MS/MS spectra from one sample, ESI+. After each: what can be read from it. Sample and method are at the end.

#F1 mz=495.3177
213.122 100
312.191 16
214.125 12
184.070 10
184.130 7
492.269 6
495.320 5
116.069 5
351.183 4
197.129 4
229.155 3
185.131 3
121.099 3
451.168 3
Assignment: Best ion formula, uncertain: C25H43N4O6+. Eluted at 4.1 min.
Fragment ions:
- 495.320 precursor
- 312.191 C15H26N3O4+
- 213.122 C10H17N2O3+
- 184.070 C7H10N3O3+

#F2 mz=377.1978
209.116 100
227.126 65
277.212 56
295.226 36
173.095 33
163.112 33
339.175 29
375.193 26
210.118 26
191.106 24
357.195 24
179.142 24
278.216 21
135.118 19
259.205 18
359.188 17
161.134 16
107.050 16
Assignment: Mass differences fit H2O to 359.188. Low-mass fragments fit 163.112 C11H15O+, 107.050 C7H7O+. Eluted at 4.1 min.

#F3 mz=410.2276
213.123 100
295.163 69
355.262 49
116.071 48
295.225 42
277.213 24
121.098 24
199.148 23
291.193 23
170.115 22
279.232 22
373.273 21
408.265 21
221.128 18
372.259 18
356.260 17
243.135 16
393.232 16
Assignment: Tentatively CC(C)(C)OC(=O)N1CCCC1C(=O)N1CCCC1C(=O)N1CCCC1C(=O)O or a related isomer (C20H31N3O6, [M+H]+). A better scan would help confirm this. Eluted at 4.1 min.
Fragment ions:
- 295.225 C18H31O3+
- 295.163 C15H23N2O4+
- 279.232 C18H31O2+
- 243.135 C14H17N3O+•
- 221.128 C12H17N2O2+
- 213.123 C10H17N2O3+
- 199.148 C15H19+
- 116.071 C5H10NO2+
Candidates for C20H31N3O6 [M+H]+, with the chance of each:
- CC(C)(C)OC(=O)N1CCCC1C(=O)N1CCCC1C(=O)N1CCCC1C(=O)O: 0.53
- none of these: 0.47

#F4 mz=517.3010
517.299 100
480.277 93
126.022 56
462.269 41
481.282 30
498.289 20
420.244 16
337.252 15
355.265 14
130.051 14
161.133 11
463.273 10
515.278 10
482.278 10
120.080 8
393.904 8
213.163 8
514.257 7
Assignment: Composition C26H46NO7S+; not identified further. What was isolated is the M+1 isotope of that ion. Eluted at 4.0 min.

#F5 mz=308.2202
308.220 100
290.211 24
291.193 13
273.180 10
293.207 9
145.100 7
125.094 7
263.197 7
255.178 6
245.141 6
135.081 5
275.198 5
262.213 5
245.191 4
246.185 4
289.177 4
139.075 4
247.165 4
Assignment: Composition C18H30NO3+; not identified further. Eluted at 4.2 min.

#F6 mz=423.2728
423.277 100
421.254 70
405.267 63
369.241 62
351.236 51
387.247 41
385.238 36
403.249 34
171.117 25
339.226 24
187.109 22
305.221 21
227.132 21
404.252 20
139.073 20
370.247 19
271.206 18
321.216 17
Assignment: Mass differences fit 3 H2O to 369.241. Low-mass fragments fit 171.117 C13H15+. Eluted at 4.0 min.

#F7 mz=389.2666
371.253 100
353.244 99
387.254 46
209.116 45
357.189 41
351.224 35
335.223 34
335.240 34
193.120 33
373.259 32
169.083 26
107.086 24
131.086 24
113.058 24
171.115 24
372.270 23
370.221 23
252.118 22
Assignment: Mass differences fit 2 H2O to 353.244. Low-mass fragments fit 107.086 C8H11+. Eluted at 4.1 min.

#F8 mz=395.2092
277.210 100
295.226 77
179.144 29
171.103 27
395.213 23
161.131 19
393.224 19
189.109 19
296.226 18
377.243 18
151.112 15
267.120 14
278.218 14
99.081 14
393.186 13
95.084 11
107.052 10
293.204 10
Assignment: Unassigned. Eluted at 4.1 min.

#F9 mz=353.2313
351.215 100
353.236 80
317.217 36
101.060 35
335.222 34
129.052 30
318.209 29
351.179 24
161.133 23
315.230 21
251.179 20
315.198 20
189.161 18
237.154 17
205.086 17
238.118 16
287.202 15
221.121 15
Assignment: Mass differences fit H2O to 335.222. Low-mass fragments fit 161.133 C12H17+. Eluted at 4.2 min.

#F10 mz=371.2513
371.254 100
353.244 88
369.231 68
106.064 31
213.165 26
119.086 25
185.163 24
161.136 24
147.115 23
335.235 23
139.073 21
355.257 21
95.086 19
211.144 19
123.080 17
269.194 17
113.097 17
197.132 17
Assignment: Low-mass fragments fit 119.086 C9H11+, 113.097 C7H13O+, 95.086 C7H11+. Eluted at 4.2 min.

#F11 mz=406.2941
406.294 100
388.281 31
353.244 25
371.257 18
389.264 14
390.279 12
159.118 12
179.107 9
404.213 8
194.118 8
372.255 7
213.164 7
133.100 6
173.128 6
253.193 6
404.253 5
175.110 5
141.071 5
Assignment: Composition C24H40NO4+; not identified further. Eluted at 4.1 min.

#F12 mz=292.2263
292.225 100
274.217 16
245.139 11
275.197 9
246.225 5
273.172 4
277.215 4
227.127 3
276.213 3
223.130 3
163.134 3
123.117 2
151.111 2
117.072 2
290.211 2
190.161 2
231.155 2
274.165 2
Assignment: Composition C18H30NO2+; not identified further. Eluted at 4.2 min.

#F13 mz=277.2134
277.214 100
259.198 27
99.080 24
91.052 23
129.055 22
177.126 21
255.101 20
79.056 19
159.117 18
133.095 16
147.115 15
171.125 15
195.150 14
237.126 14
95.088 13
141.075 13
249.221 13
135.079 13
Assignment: Best ion formula, uncertain: C18H29O2+. A better scan would help confirm this. Some main peaks are unassigned, so the spectrum may be mixed. Eluted at 4.1 min.

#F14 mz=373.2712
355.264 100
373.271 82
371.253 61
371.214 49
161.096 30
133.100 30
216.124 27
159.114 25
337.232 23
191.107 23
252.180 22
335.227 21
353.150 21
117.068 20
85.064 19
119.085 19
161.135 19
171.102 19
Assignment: Best ion formula, uncertain: C24H37O3+. Some main peaks are unassigned, so the spectrum may be mixed. Eluted at 4.0 min.

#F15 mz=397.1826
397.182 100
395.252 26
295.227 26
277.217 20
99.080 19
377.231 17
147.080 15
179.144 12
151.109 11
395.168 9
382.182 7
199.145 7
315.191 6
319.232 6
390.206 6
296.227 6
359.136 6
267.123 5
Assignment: Best ion formula, uncertain: C18H30NaO8+. This ion alone may not settle the call. Eluted at 4.1 min.

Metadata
Sample origin: Mus musculus
Instrument: maXis
Preparation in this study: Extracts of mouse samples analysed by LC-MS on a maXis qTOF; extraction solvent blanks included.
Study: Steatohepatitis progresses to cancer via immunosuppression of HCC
Keywords: HCC, NAFLD, NASH
Accession: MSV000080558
